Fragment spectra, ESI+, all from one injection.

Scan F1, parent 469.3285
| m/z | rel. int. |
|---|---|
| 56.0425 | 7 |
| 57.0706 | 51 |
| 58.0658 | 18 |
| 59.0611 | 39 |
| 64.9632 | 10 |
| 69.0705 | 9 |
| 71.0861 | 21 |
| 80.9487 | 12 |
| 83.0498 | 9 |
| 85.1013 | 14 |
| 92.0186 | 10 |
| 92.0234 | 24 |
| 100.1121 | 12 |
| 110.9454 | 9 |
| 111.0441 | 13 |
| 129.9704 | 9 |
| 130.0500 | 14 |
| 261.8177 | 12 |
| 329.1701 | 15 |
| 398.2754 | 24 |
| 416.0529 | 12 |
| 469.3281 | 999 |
Best ion formula, uncertain: C28H46NaO4+. This scan alone may not settle the call. It comes off at 7.8 min.

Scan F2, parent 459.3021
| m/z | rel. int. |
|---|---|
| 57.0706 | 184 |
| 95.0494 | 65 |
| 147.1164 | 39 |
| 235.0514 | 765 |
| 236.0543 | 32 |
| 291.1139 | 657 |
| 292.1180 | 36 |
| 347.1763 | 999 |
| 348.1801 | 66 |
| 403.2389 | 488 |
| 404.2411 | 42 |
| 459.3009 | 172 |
Likely formula C28H43O3P ([M+H]+, ion C28H44O3P+). It comes off at 7.8 min.

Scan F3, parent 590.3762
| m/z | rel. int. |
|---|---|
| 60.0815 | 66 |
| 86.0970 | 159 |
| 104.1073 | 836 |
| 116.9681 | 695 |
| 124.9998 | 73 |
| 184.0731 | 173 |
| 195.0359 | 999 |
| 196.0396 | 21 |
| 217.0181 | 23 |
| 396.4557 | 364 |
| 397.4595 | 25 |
Low-mass fragments fit 104.1073 C5H14NO+, 86.0970 C5H12N+. Commonly read as 104.1073 (choline), though other structures fit. It comes off at 7.8 min.

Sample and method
Species: Homo sapiens
Mass spectrometer: Q-Exactive MS
Study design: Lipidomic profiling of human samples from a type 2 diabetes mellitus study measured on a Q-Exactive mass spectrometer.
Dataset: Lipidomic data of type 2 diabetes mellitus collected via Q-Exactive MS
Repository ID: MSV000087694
